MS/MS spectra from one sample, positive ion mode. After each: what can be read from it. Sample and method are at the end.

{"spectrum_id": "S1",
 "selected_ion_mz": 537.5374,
 "peaks": [[282.2800,100,"C18H36NO+"],[299.3055,27,"C18H39N2O+"],[283.2814,22],[281.2958,15,"C18H37N2+"],[318.7924,12],[363.7871,11],[408.7874,10],[336.8057,8],[381.7972,8],[453.7855,7],[426.7948,6],[300.3114,6],[537.5394,6,"precursor"],[115.9668,5],[343.8205,4],[354.8128,4]]}
Ion C34H69N2O2+, likely [M+H]+ of C34H68N2O2; structure open. A better scan would help confirm this. (p = 0.73). tR 11.4 min.
Chance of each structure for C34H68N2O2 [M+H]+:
0.32 N-[2-(hexadecanoylamino)ethyl]hexadecanamide, CCCCCCCCCCCCCCCC(=O)NCCNC(=O)CCCCCCCCCCCCCCC
0.05 2-hexyl-N-[2-(2-hexyldecanoylamino)ethyl]decanamide, CCCCCCCCC(CCCCCC)C(=O)NCCNC(=O)C(CCCCCC)CCCCCCCC
0.63 not listed

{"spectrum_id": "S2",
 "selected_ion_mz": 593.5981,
 "peaks": [[310.3109,100,"C20H40NO+"],[309.3255,25],[327.3371,19,"C20H43N2O+"],[433.3015,16],[311.3145,13],[328.3418,10],[593.5953,8,"precursor"],[312.3159,5],[355.0741,4]]}
[M+H]+ of C38H76N2O2; probably CCCCCCCCCCCCCCCCCC(=O)NCCNC(=O)CCCCCCCCCCCCCCCCC or a near isomer. Class: Fatty Acyls. (p = 0.75). tR 10.5 min.
Chance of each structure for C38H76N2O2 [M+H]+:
0.75 CCCCCCCCCCCCCCCCCC(=O)NCCNC(=O)CCCCCCCCCCCCCCCCC
0.25 not listed

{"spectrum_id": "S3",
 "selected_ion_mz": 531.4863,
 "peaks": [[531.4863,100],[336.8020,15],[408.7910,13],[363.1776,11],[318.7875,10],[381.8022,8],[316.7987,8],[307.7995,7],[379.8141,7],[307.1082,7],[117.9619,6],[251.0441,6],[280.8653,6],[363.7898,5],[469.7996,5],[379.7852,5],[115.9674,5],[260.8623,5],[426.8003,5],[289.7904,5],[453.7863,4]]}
Ion formula C32H64N2NaO2+; adduct and structure open. This ion alone may not settle the call. tR 10.9 min.

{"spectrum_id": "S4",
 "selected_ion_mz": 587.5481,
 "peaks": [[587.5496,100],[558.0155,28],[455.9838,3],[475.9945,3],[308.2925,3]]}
Ion formula C36H72N2NaO2+; adduct and structure open. This ion alone may not settle the call. tR 10.7 min.

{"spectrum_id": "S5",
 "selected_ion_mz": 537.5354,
 "peaks": [[282.2796,100,"C18H36NO+"],[299.3053,20,"C18H39N2O+"],[283.2835,17],[281.2964,10,"C18H37N2+"],[363.7924,9],[318.7915,9],[453.7868,7],[426.7986,7],[408.7853,7],[381.8011,6],[336.8036,5]]}
[M+H]+ of C34H68N2O2; a weak lead is N-[2-(hexadecanoylamino)ethyl]hexadecanamide, CCCCCCCCCCCCCCCC(=O)NCCNC(=O)CCCCCCCCCCCCCCC or something close to it. Class: Fatty Acyls. (p = 0.65). tR 10.9 min.
Chance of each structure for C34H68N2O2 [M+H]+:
0.65 N-[2-(hexadecanoylamino)ethyl]hexadecanamide, CCCCCCCCCCCCCCCC(=O)NCCNC(=O)CCCCCCCCCCCCCCC
0.35 not listed

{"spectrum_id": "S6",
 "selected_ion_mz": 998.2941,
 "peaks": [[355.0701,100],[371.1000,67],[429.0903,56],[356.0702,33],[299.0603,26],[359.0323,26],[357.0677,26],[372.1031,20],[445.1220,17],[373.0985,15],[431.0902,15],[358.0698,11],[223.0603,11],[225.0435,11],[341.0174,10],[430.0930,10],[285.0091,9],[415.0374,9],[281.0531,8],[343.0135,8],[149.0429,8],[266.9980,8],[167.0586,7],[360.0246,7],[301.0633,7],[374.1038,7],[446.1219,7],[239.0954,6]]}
Likely siloxane background ion. (p = 0.95). tR 11.7 min.

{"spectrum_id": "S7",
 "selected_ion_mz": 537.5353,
 "peaks": [[282.2798,100,"C18H36NO+"],[283.2829,23],[299.3064,19,"C18H39N2O+"],[281.2947,16,"C18H37N2+"]]}
[M+H]+ of C34H68N2O2; a weak lead is N-[2-(hexadecanoylamino)ethyl]hexadecanamide, CCCCCCCCCCCCCCCC(=O)NCCNC(=O)CCCCCCCCCCCCCCC or something close to it. Class: Fatty Acyls. (p = 0.68). tR 11.7 min.
Chance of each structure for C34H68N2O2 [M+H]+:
0.68 N-[2-(hexadecanoylamino)ethyl]hexadecanamide, CCCCCCCCCCCCCCCC(=O)NCCNC(=O)CCCCCCCCCCCCCCC
0.32 not listed

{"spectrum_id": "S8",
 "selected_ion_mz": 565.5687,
 "peaks": [[282.2799,100,"C18H36NO+"],[310.3116,92,"C20H40NO+"],[283.2833,32],[299.3051,23],[327.3379,21,"C20H43N2O+"],[311.3144,21],[309.3270,20,"C20H41N2+"],[281.2954,14,"C18H37N2+"],[565.5660,10,"precursor"],[300.3122,8]]}
[M+H]+ of C36H72N2O2; probably N-[2-(hexadecanoylamino)ethyl]octadecanamide, CCCCCCCCCCCCCCCCCC(=O)NCCNC(=O)CCCCCCCCCCCCCCC or a near isomer. Class: Fatty Acyls. (p = 0.73). tR 11.4 min.
Chance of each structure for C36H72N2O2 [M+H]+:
0.73 N-[2-(hexadecanoylamino)ethyl]octadecanamide, CCCCCCCCCCCCCCCCCC(=O)NCCNC(=O)CCCCCCCCCCCCCCC
0.27 not listed

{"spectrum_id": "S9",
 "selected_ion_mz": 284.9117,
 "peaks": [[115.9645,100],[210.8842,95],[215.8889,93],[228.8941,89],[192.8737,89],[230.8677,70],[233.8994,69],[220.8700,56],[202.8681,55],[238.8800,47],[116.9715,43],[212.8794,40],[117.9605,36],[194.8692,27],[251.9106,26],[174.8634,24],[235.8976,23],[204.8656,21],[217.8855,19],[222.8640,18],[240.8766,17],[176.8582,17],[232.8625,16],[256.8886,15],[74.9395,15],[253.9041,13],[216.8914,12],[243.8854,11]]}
Likely inorganic or metal-containing ion. (p = 0.80). tR 10.9 min.

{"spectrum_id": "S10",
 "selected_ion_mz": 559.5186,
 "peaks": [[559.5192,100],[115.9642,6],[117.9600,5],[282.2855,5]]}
Best ion formula, uncertain: C34H68N2NaO2+. This ion alone may not settle the call. tR 11.5 min.

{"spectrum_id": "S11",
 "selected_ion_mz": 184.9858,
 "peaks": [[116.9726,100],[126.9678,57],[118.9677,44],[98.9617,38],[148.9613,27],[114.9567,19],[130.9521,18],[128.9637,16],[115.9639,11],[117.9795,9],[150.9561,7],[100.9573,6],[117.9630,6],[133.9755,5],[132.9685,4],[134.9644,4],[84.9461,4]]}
Likely inorganic or metal-containing ion. (p = 0.80). tR 11.2 min.

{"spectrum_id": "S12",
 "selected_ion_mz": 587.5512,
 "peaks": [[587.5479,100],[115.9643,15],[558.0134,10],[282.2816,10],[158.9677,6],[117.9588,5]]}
Likely inorganic or metal-containing ion. A better scan would help confirm this. (p = 0.77). tR 11.7 min.

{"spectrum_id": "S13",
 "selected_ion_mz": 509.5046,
 "peaks": [[254.2484,100,"C16H32NO+"],[282.2799,93,"C18H36NO+"],[310.3116,21,"C20H40NO+"],[226.2167,20,"C14H28NO+"],[283.2835,19],[255.2523,18],[281.2977,15],[253.2641,14,"C16H33N2+"],[299.3063,13,"C18H39N2O+"],[271.2753,12,"C16H35N2O+"],[311.3124,5],[300.3106,4]]}
[M+H]+ of C32H64N2O2; a weak lead is N-[2-(tetradecanoylamino)ethyl]hexadecanamide, CCCCCCCCCCCCCCCC(=O)NCCNC(=O)CCCCCCCCCCCCC or something close to it. Class: Fatty Acyls. (p = 0.50). tR 10.9 min.
Chance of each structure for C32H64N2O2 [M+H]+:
0.50 N-[2-(tetradecanoylamino)ethyl]hexadecanamide, CCCCCCCCCCCCCCCC(=O)NCCNC(=O)CCCCCCCCCCCCC
0.50 not listed

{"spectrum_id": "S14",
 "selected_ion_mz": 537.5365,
 "peaks": [[282.2798,100,"C18H36NO+"],[283.2828,21],[299.3058,18,"C18H39N2O+"],[281.2957,14,"C18H37N2+"]]}
[M+H]+ of C34H68N2O2; a weak lead is N-[2-(hexadecanoylamino)ethyl]hexadecanamide, CCCCCCCCCCCCCCCC(=O)NCCNC(=O)CCCCCCCCCCCCCCC or something close to it. Class: Fatty Acyls. (p = 0.68). tR 11.7 min.
Chance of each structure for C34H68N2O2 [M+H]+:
0.68 N-[2-(hexadecanoylamino)ethyl]hexadecanamide, CCCCCCCCCCCCCCCC(=O)NCCNC(=O)CCCCCCCCCCCCCCC
0.32 not listed

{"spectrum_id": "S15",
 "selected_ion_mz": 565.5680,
 "peaks": [[282.2790,100,"C18H36NO+"],[310.3117,88,"C20H40NO+"],[299.3065,23,"C18H39N2O+"],[311.3140,22],[283.2840,21],[327.3376,19,"C20H43N2O+"],[281.2949,17,"C18H37N2+"],[309.3269,16,"C20H41N2+"],[565.5650,6,"precursor"],[300.3112,4]]}
[M+H]+ of C36H72N2O2; probably N-[2-(hexadecanoylamino)ethyl]octadecanamide, CCCCCCCCCCCCCCCCCC(=O)NCCNC(=O)CCCCCCCCCCCCCCC or a near isomer. Class: Fatty Acyls. (p = 0.73). tR 10.8 min.
Chance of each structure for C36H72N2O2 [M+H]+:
0.73 N-[2-(hexadecanoylamino)ethyl]octadecanamide, CCCCCCCCCCCCCCCCCC(=O)NCCNC(=O)CCCCCCCCCCCCCCC
0.27 not listed

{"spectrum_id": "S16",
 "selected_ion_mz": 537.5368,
 "peaks": [[282.2790,100,"C18H36NO+"],[299.3047,22],[281.2970,14],[283.2852,14],[318.7922,10],[408.7894,9],[381.7997,8],[363.7882,7],[336.8006,6],[280.2646,6,"C18H34NO+"],[453.7878,5],[426.7886,4],[363.1708,4],[537.5395,4,"precursor"]]}
[M+H]+ of C34H68N2O2; a weak lead is N-[2-(hexadecanoylamino)ethyl]hexadecanamide, CCCCCCCCCCCCCCCC(=O)NCCNC(=O)CCCCCCCCCCCCCCC or something close to it. Class: Fatty Acyls. (p = 0.64). tR 11.4 min.
Chance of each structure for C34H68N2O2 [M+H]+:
0.64 N-[2-(hexadecanoylamino)ethyl]hexadecanamide, CCCCCCCCCCCCCCCC(=O)NCCNC(=O)CCCCCCCCCCCCCCC
0.36 not listed

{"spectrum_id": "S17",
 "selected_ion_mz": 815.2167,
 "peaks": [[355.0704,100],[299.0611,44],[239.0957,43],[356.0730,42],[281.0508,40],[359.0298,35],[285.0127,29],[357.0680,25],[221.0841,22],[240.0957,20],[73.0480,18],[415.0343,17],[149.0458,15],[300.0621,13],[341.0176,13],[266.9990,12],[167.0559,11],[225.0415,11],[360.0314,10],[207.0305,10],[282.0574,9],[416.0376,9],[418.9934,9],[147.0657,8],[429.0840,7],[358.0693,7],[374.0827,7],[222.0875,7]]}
Small ions: 149.0458 C6H5N4O+, 147.0657 C6H11O4+. tR 10.6 min.

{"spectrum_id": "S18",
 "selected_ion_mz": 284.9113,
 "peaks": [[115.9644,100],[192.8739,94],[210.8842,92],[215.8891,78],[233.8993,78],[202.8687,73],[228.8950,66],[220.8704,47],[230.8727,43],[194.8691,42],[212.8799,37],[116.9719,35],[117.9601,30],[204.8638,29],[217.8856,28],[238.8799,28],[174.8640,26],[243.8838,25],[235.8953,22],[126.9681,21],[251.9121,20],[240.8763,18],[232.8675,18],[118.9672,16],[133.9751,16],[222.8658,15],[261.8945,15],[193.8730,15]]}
Likely inorganic or metal-containing ion. (p = 0.80). tR 11.4 min.

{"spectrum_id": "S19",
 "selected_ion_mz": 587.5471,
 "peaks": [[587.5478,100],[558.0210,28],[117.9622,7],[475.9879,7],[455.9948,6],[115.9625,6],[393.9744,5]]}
Likely inorganic or metal-containing ion. A better scan would help confirm this. (p = 0.78). tR 11.3 min.

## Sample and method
Sample origin: Acinonyx jubatus
Instrument: maXis
Health: healthy
Method: C18 positive ESI maXis
Material: feces
Treatment: original diet (Special Beef)
Dataset: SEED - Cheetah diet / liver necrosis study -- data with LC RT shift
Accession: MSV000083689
